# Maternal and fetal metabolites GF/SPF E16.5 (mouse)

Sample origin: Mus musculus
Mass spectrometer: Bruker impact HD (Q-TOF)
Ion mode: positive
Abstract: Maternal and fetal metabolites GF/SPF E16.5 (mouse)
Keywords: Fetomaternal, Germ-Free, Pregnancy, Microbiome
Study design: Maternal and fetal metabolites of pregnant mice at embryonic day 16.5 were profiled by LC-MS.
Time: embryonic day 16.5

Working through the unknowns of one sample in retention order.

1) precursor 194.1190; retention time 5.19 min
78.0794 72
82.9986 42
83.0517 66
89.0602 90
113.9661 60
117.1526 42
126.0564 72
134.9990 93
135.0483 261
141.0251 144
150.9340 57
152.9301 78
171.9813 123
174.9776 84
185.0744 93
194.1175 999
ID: Tentative composition C11H16NO2+. A better scan would help confirm this.

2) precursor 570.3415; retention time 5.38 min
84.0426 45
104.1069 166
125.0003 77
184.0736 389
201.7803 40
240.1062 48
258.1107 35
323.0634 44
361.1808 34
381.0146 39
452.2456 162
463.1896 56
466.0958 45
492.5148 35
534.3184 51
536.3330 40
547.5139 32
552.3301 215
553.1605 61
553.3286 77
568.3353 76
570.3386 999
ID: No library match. No formula scored well. Precursor loses H2O to 552.3301, 2 H2O to 534.3184.

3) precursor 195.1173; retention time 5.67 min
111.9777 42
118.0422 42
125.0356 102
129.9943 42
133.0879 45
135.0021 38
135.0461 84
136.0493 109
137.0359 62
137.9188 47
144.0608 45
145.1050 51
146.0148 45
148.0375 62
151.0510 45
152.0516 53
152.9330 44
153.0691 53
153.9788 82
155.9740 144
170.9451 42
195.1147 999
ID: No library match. No formula scored well. Precursor loses C3H6 to 153.0691.

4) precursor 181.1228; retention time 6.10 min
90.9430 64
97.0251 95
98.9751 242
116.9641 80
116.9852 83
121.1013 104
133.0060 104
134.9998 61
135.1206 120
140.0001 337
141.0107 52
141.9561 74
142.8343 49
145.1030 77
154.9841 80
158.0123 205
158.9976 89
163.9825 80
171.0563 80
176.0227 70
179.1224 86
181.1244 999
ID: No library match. No formula scored well. Precursor loses C2H4O2 to 121.1013.

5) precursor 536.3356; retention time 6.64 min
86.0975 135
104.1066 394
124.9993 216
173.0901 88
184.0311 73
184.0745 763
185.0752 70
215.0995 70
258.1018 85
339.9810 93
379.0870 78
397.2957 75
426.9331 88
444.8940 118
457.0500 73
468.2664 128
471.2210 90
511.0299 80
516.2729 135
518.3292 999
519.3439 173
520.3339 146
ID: Tentative composition C26H51NO8P+.

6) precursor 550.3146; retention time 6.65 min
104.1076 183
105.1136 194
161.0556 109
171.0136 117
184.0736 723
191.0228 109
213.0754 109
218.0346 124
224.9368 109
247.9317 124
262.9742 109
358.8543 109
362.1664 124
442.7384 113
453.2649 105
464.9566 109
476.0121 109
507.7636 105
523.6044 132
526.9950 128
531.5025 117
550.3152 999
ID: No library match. No formula scored well.

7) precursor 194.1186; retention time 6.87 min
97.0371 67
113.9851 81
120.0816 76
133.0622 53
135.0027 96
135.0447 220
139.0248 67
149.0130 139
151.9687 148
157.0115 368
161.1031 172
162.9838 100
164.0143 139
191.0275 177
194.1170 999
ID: Tentative composition C11H16NO2+. A better scan would help confirm this.

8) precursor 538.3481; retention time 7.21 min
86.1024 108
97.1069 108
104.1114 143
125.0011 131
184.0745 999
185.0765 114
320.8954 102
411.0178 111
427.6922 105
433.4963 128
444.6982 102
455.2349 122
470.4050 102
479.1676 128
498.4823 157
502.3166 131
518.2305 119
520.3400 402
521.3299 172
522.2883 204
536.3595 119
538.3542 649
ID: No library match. Formula candidates: C26H53NO8P+ (25% of fragment height); C28H48N3O7+ (24% of fragment height).

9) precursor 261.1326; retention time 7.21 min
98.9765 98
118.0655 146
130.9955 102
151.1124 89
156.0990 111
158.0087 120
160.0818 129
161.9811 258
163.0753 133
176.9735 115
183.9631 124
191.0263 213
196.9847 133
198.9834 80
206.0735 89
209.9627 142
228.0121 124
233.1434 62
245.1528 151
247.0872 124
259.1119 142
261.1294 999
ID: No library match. No formula scored well.

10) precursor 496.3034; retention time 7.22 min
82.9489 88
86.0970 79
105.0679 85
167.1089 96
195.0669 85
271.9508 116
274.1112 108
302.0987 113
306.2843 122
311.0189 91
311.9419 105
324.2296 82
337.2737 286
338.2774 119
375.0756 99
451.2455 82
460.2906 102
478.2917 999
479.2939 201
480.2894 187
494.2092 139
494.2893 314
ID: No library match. No formula scored well. Precursor loses H2O to 478.2917.

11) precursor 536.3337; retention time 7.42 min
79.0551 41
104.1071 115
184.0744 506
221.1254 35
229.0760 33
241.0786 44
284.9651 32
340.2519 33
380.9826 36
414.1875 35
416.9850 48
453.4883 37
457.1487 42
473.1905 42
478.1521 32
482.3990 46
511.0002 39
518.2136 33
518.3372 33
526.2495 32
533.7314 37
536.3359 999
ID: Likely formula C26H50NO8P ([M+H]+, ion C26H51NO8P+). Estimated probability 0.80.
Peak formulas, by exact mass: 79.0551 C6H7+; 104.1071 C5H14NO+; 184.0744 C12H10NO+; 536.3359 precursor

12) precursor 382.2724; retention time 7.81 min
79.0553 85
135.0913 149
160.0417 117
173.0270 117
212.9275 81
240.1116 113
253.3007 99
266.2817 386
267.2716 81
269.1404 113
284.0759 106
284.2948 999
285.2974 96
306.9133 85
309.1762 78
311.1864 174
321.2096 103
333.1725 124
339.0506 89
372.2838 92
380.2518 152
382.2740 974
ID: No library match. No formula scored well. Precursor loses H3PO4 to 284.2948.

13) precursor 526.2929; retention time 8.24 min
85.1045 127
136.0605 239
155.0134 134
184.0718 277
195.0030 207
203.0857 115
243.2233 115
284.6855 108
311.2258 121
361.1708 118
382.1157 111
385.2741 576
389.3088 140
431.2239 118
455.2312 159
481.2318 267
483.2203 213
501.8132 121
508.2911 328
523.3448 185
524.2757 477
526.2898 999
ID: Tentative composition C27H45NO7P+.

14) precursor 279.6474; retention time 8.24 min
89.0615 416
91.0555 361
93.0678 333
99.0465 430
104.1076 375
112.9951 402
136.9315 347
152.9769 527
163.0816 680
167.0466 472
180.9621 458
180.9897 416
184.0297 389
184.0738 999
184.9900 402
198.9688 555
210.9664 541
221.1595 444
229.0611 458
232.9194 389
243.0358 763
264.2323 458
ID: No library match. No formula scored well.

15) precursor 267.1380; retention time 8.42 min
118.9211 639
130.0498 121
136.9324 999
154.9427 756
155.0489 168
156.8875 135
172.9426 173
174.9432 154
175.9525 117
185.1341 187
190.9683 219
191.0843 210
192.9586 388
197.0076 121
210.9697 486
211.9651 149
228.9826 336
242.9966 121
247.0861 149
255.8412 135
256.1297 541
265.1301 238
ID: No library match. No formula scored well.
